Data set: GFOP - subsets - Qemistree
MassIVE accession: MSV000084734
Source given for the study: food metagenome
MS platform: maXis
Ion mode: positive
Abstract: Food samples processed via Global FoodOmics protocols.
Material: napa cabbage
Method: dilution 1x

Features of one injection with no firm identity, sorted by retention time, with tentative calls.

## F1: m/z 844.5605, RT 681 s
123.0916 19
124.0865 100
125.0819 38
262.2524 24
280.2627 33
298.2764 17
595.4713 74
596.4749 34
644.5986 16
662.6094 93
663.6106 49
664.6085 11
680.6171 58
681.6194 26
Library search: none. No formula scored well. Small ions: 125.0819 C5H9N4+, 124.0865 C6H10N3+, 123.0916 C7H11N2+.

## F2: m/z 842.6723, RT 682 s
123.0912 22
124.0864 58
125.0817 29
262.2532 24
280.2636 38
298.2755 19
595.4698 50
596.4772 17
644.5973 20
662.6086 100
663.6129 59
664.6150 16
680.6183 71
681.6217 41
Ion C48H92NO10+, likely [M+H]+ of C48H91NO10; structure open. This scan alone may not settle the call.
Peak assignments: 680.6183 = C42H82NO5+ | 662.6086 = C42H80NO4+ | 644.5973 = C42H78NO3+ | 280.2636 = C18H34NO+ | 262.2532 = C18H32N+

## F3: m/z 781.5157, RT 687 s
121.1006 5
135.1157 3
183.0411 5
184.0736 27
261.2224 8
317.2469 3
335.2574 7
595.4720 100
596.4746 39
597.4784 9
Ion formula probably C42H79KO8P+. Another ion of the same compound would help confirm this.
Peak assignments: 335.2574 = C21H35O3+ | 184.0736 = C9H12O4+• | 121.1006 = C9H13+

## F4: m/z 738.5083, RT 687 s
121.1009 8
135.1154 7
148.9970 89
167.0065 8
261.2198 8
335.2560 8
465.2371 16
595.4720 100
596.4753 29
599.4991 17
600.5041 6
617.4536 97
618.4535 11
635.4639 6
Ion formula probably C41H73NO8P+.
Peak assignments: 618.4535 = C40H60NO4+ | 617.4536 = C34H66O7P+ | 595.4720 = C39H63O4+ | 261.2198 = C18H29O+ | 121.1009 = C9H13+

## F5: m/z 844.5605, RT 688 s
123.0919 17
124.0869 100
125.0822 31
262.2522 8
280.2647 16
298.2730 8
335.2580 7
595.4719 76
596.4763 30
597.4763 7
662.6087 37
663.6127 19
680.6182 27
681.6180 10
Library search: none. No formula scored well. Small ions: 125.0822 C5H9N4+, 124.0869 C6H10N3+, 123.0919 C7H11N2+.

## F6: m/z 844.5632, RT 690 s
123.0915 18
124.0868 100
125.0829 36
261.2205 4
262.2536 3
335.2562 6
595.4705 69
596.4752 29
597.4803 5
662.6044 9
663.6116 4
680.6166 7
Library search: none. No formula scored well. Small ions: 124.0868 C6H10N3+, 123.0915 C7H11N2+.

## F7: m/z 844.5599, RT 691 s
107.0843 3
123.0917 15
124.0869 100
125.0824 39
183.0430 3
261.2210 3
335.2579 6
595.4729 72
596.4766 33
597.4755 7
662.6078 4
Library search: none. No formula scored well. Small ions: 124.0869 C6H10N3+, 123.0917 C7H11N2+.

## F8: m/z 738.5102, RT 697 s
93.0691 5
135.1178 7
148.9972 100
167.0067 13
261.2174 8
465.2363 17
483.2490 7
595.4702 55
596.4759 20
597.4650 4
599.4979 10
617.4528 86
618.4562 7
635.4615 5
Ion formula probably C41H73NO8P+.

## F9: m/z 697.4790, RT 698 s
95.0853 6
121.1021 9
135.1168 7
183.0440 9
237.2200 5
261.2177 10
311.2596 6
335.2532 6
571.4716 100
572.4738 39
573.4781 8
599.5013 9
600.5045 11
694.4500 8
Tentatively CCC=CCC=CCC=CCCCCCCCC(=O)OC(COC(=O)CCCCCCCC=CCCCCCC)COP(=O)(O)OCC or a related isomer (C39H69O8P, [M+H]+).
Peak assignments: 599.5013 = C39H67O4+ (loss of H3PO4) | 571.4716 = C37H63O4+ | 237.2200 = C16H29O+ | 183.0440 = C12H7O2+ | 135.1168 = C10H15+ | 95.0853 = C7H11+
Structure candidates for C39H69O8P [M+H]+, most likely first: 0.21 CCC=CCC=CCC=CCCCCCCCC(=O)OC(COC(=O)CCCCCCCC=CCCCCCC)COP(=O)(O)OCC | 0.05 CCC=CCC=CCC=CCCCCCCCC(=O)OCC(COP(=O)(O)OCC)OC(=O)CCCCCCCC=CCCCCCC (in silico) | 0.74 none of these

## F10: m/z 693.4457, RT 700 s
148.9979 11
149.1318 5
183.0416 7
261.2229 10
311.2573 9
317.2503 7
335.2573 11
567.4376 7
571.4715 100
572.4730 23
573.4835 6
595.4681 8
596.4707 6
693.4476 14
Ion C37H67NaO8P+, likely [M+Na]+ of C37H67O8P; structure open.
Peak assignments: 693.4476 = precursor | 595.4681 = C37H64NaO4+ (loss of H3PO4) | 573.4835 = C35H66NaO4+ | 571.4715 = C35H64NaO4+ | 335.2573 = C21H35O3+ | 311.2573 = C19H35O3+ | 149.1318 = C11H17+ | 148.9979 = C2H7NaO4P+
Structure candidates for C37H67O8P [M+Na]+, most likely first: 0.15 CCC=CCC=CCC=CCCCCCCCC(=O)OC(COC(=O)CCCCCCCCCCCCC)COP(=O)(O)OCC | 0.05 CCCC=CCC=CCCCCCCCC(=O)OC(COC(=O)CCCCCCCC=CCCCCCC)COP(=O)(O)OCC | 0.80 none of these

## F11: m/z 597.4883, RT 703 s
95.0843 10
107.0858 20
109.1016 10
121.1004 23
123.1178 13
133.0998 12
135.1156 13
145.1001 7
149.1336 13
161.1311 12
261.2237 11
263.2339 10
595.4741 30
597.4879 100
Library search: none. No formula scored well. Small ions: 121.1004 C9H13+, 109.1016 C8H13+, 107.0858 C8H11+.

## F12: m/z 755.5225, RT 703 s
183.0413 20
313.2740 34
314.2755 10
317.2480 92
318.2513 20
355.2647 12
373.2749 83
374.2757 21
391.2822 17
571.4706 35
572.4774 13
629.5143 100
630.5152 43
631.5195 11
Ion formula probably C42H76O9P+.
Peak assignments: 629.5143 = C40H69O5+ | 572.4774 = C37H64O4+• | 571.4706 = C37H63O4+ | 391.2822 = C24H39O4+ | 373.2749 = C24H37O3+ | 317.2480 = C21H33O2+ | 313.2740 = C19H37O3+ | 183.0413 = C5H12O5P+

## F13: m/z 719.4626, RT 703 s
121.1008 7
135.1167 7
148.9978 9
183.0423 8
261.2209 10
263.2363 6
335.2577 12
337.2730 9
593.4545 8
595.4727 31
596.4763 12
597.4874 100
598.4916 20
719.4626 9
Ion formula probably C39H69NaO8P+.
Peak assignments: 719.4626 = precursor | 597.4874 = C37H66NaO4+ | 337.2730 = C21H37O3+ | 335.2577 = C21H35O3+ | 263.2363 = C18H31O+ | 261.2209 = C18H29O+ | 148.9978 = C2H7NaO4P+ | 135.1167 = C10H15+ | 121.1008 = C9H13+
Structure candidates for C39H69O8P [M+Na]+, most likely first: 0.30 CCC=CCC=CCC=CCCCCCCCC(=O)OC(COC(=O)CCCCCCCC=CCCCCCC)COP(=O)(O)OCC | 0.70 none of these

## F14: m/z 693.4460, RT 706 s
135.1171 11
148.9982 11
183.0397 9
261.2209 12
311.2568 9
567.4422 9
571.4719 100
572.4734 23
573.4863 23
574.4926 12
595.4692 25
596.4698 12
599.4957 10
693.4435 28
Ion formula probably C37H67NaO8P+.

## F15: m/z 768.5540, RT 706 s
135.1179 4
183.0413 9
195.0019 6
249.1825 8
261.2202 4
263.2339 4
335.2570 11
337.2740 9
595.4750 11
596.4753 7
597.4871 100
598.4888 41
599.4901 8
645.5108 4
Ion formula probably C43H79NO8P+.
Peak assignments: 337.2740 = C21H37O3+ | 335.2570 = C21H35O3+ | 261.2202 = C18H29O+ | 183.0413 = C5H12O5P+

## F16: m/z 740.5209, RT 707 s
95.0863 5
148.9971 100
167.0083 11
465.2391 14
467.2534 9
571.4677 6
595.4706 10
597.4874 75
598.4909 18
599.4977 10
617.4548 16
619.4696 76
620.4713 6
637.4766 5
Ion formula probably C41H75NO8P+.
Peak assignments: 619.4696 = C34H68O7P+ | 617.4548 = C34H66O7P+ | 467.2534 = C25H40O6P+ | 95.0863 = C7H11+

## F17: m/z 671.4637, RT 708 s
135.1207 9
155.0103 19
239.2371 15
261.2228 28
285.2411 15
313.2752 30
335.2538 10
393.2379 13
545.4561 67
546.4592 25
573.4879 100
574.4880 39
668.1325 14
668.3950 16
Ion C37H68O8P+, likely [M+H]+ of C37H67O8P; structure open. This scan alone may not settle the call.
Peak assignments: 573.4879 = C37H65O4+ (loss of H3PO4) | 545.4561 = C35H61O4+ | 393.2379 = C19H38O6P+ | 285.2411 = C17H33O3+ | 239.2371 = C16H31O+ | 155.0103 = C3H8O5P+

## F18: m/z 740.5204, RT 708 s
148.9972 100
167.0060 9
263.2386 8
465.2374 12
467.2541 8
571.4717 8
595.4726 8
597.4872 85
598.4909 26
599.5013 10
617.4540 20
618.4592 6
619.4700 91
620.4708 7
Ion formula probably C41H75NO8P+.
Peak assignments: 619.4700 = C34H68O7P+ | 617.4540 = C34H66O7P+ | 599.5013 = C39H67O4+ | 595.4726 = C39H63O4+ | 571.4717 = C37H63O4+ | 467.2541 = C25H40O6P+

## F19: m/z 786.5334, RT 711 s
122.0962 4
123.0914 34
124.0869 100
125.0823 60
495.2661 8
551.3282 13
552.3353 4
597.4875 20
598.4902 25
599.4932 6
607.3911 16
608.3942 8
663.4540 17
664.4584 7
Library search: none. No formula scored well. Small ions: 124.0869 C6H10N3+, 123.0914 C7H11N2+.

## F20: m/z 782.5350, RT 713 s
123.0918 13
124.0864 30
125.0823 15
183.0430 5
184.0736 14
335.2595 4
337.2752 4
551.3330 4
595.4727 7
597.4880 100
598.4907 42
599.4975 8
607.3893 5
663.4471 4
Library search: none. No formula scored well. Small ions: 124.0864 C6H10N3+, 123.0918 C7H11N2+.

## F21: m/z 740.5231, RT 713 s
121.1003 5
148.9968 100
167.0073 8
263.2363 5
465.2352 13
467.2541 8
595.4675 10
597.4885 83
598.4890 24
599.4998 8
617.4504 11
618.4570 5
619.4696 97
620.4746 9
Ion formula probably C41H75NO8P+. Likely class: Glycerophospholipids.
Peak assignments: 619.4696 = C34H68O7P+ | 597.4885 = C39H65O4+ | 595.4675 = C32H68O7P+ | 467.2541 = C25H40O6P+ | 263.2363 = C18H31O+ | 121.1003 = C9H13+

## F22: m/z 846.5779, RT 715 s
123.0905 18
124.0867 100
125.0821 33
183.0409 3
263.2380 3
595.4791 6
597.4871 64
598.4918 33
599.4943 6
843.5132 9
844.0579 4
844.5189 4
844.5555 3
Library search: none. No formula scored well. Small ions: 125.0821 C5H9N4+, 124.0867 C6H10N3+.

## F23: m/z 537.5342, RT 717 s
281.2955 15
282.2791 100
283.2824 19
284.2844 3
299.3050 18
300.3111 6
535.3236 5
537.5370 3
Tentatively N-[2-(hexadecanoylamino)ethyl]hexadecanamide, CCCCCCCCCCCCCCCC(=O)NCCNC(=O)CCCCCCCCCCCCCCC or a related isomer (C34H68N2O2, [M+H]+). Likely class: Fatty Acyls.
Peak assignments: 537.5370 = precursor | 299.3050 = C18H39N2O+ | 282.2791 = C18H36NO+ | 281.2955 = C18H37N2+
Structure candidates for C34H68N2O2 [M+H]+, most likely first: 0.68 N-[2-(hexadecanoylamino)ethyl]hexadecanamide, CCCCCCCCCCCCCCCC(=O)NCCNC(=O)CCCCCCCCCCCCCCC | 0.32 none of these

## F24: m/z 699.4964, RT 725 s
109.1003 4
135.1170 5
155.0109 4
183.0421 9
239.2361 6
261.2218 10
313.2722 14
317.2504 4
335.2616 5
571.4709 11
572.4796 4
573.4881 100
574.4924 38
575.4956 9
Tentatively CCC=CCC=CCC=CCCCCCCCC(=O)OC(COC(=O)CCCCCCCCCCCCCCC)COP(=O)(O)OCC or a related isomer (C39H71O8P, [M+H]+).
Peak assignments: 573.4881 = C37H65O4+ | 571.4709 = C37H63O4+ | 313.2722 = C19H37O3+ | 261.2218 = C18H29O+ | 239.2361 = C16H31O+ | 183.0421 = C5H12O5P+ | 135.1170 = C10H15+
Structure candidates for C39H71O8P [M+H]+, most likely first: 0.67 CCC=CCC=CCC=CCCCCCCCC(=O)OC(COC(=O)CCCCCCCCCCCCCCC)COP(=O)(O)OCC | 0.04 CCC=CCC=CCC=CCCCCCCCC(=O)OCC(COP(=O)(O)OCC)OC(=O)CCCCCCCCCCCCCCC (in silico) | 0.29 none of these

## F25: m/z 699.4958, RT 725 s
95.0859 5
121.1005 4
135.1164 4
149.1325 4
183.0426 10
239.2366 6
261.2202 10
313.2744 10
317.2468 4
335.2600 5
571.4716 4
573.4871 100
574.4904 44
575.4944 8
Tentatively CCC=CCC=CCC=CCCCCCCCC(=O)OC(COC(=O)CCCCCCCCCCCCCCC)COP(=O)(O)OCC or a related isomer (C39H71O8P, [M+H]+).
Peak assignments: 573.4871 = C37H65O4+ | 571.4716 = C37H63O4+ | 317.2468 = C21H33O2+ | 313.2744 = C19H37O3+ | 261.2202 = C18H29O+ | 239.2366 = C16H31O+ | 135.1164 = C10H15+ | 95.0859 = C7H11+
Structure candidates for C39H71O8P [M+H]+, most likely first: 0.68 CCC=CCC=CCC=CCCCCCCCC(=O)OC(COC(=O)CCCCCCCCCCCCCCC)COP(=O)(O)OCC | 0.04 CCC=CCC=CCC=CCCCCCCCC(=O)OCC(COP(=O)(O)OCC)OC(=O)CCCCCCCCCCCCCCC (in silico) | 0.28 none of these

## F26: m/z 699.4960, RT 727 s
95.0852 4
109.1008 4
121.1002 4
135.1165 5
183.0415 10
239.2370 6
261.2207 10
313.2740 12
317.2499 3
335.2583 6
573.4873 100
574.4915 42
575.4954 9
Tentatively CCC=CCC=CCC=CCCCCCCCC(=O)OC(COC(=O)CCCCCCCCCCCCCCC)COP(=O)(O)OCC or a related isomer (C39H71O8P, [M+H]+). Likely class: Glycerophospholipids.
Peak assignments: 573.4873 = C37H65O4+ | 335.2583 = C21H35O3+ | 313.2740 = C19H37O3+ | 261.2207 = C18H29O+ | 239.2370 = C16H31O+ | 183.0415 = C5H12O5P+ | 135.1165 = C10H15+ | 121.1002 = C9H13+ | 109.1008 = C8H13+
Structure candidates for C39H71O8P [M+H]+, most likely first: 0.68 CCC=CCC=CCC=CCCCCCCCC(=O)OC(COC(=O)CCCCCCCCCCCCCCC)COP(=O)(O)OCC | 0.04 CCC=CCC=CCC=CCCCCCCCC(=O)OCC(COP(=O)(O)OCC)OC(=O)CCCCCCCCCCCCCCC (in silico) | 0.28 none of these

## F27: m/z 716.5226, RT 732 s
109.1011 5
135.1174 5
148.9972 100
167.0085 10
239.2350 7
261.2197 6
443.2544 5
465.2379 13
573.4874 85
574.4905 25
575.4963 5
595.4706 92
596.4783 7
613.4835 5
Ion formula probably C39H75NO8P+.
Peak assignments: 613.4835 = C39H65O5+ | 596.4783 = C35H67NO4P+ | 595.4706 = C32H68O7P+ | 573.4874 = C37H65O4+ | 443.2544 = C23H40O6P+ | 135.1174 = C10H15+ | 109.1011 = C8H13+
Structure candidates for C39H71O8P [M+NH4]+, most likely first: 0.30 CCC=CCC=CCC=CCCCCCCCC(=O)OC(COC(=O)CCCCCCCCCCCCCCC)COP(=O)(O)OCC | 0.70 none of these

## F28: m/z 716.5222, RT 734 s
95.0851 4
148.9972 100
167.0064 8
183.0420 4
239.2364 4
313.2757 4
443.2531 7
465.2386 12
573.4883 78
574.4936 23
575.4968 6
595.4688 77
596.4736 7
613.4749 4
Ion formula probably C39H75NO8P+.
Peak assignments: 595.4688 = C32H68O7P+ | 573.4883 = C37H65O4+ | 95.0851 = C7H11+
Structure candidates for C39H71O8P [M+NH4]+, most likely first: 0.30 CCC=CCC=CCC=CCCCCCCCC(=O)OC(COC(=O)CCCCCCCCCCCCCCC)COP(=O)(O)OCC | 0.70 none of these

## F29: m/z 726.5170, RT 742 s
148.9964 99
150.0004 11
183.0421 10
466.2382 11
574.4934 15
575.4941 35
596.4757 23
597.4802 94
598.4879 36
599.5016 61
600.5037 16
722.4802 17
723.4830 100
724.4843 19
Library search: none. No formula scored well.
